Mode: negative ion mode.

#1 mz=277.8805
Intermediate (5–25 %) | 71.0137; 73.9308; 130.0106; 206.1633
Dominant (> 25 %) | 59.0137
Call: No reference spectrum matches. No confident formula. The spectrum may be mixed. Retention 1.3 min. CE 40.

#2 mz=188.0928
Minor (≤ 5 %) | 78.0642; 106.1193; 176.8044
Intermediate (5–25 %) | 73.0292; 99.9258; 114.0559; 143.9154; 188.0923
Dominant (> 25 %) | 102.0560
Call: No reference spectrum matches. Tentative formulas, best first: C8H14NO4- 0.68. The first would be C8H15NO4 as [M-H]-. Under C8H14NO4-: fragment formulas: 102.0560 C4H8NO2-, 73.0292 C3H5O2-. Retention 1.1 min. CE 40.

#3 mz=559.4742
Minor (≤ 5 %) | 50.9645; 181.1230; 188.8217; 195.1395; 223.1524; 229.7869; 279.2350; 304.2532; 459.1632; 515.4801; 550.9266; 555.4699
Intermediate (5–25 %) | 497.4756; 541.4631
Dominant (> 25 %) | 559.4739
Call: Ion formula probably C36H63O4-. A better scan would help confirm this. Retention 1.2 min. CE 40.

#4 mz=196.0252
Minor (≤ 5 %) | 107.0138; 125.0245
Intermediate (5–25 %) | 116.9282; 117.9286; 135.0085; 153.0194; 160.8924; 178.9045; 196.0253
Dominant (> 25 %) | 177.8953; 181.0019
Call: C8H6NO5-; most likely C8H7NO5 as [M-H]-. No structure assigned. The spectrum may be mixed. Retention 1.0 min. CE 40.

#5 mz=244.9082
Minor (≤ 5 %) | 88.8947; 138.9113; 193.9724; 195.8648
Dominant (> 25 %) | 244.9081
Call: Ion formula probably C8Cl3N2O-. Retention 1.1 min. CE 40.

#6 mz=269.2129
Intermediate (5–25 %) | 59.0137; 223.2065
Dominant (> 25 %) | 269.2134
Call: Ion formula C16H29O3-; adduct and structure open. A better scan would help confirm this. The spectrum may be mixed. Retention 1.3 min. CE 40.

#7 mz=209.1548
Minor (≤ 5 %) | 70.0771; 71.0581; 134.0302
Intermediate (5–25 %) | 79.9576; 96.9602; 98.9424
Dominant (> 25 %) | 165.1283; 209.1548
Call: Ion formula probably C13H21O2-. Retention 1.3 min. CE 40.

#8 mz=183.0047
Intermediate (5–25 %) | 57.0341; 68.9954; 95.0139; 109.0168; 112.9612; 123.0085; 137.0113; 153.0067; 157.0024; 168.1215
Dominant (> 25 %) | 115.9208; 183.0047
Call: Ion formula C6H3N2O5-; adduct and structure open. The spectrum may be mixed. Retention 1.0 min. CE 40.

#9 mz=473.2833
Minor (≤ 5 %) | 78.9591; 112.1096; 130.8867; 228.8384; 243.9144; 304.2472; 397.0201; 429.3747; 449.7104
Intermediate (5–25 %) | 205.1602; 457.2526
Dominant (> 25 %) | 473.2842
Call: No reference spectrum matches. Tentative formulas, best first: C28H42O4P- 0.61. The first would be C28H43O4P as [M-H]-. Under C28H42O4P-: assigned ions: 457.2526 C27H38O4P-, 205.1602 C14H21O-, 78.9591 O3P-. Retention 1.2 min. CE 40.

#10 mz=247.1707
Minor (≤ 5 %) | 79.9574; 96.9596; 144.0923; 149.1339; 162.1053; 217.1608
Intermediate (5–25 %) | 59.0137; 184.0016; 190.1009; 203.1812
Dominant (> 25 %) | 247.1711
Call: Fragments: 203.1812 C15H23-, 149.1339 C11H17-, 59.0137 C2H3O2-. Ion formula probably C16H23O2-. Retention 1.3 min. CE 40.

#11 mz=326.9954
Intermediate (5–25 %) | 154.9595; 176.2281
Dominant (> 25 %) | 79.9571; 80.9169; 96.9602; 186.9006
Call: Reads as inorganic or metal-containing ion. Retention 1.1 min. CE 40.

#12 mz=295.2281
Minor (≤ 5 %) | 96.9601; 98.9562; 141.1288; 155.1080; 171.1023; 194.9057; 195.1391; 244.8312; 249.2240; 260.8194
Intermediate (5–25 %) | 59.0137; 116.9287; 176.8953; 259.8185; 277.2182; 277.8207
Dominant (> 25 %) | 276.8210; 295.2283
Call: Fragment formulas: 277.2182 C18H29O2-, 59.0137 C2H3O2-. Ion formula probably C18H31O3-. The spectrum may be mixed. Retention 1.3 min. CE 40.

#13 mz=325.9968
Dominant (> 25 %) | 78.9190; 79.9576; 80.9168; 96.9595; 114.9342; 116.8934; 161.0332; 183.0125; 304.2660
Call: Reads as inorganic or metal-containing ion. Retention 1.1 min. CE 40.

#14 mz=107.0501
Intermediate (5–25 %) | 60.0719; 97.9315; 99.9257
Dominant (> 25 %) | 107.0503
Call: Ion formula C7H7O-; adduct and structure open. Possibly formed in the source. Retention 1.1 min. CE 40.

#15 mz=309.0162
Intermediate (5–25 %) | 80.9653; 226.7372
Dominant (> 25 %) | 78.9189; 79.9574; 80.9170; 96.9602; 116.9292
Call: Reads as inorganic or metal-containing ion. Retention 1.1 min. CE 40.

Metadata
Mass spectrometer: Thermo Q Exactive HF-X Orbitrap
Preparation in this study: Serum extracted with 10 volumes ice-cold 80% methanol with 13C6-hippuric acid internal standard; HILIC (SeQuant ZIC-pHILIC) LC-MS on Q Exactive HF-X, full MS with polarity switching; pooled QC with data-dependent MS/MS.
Method: negative ion data-dependent MS/MS
Run type: pooled QC
This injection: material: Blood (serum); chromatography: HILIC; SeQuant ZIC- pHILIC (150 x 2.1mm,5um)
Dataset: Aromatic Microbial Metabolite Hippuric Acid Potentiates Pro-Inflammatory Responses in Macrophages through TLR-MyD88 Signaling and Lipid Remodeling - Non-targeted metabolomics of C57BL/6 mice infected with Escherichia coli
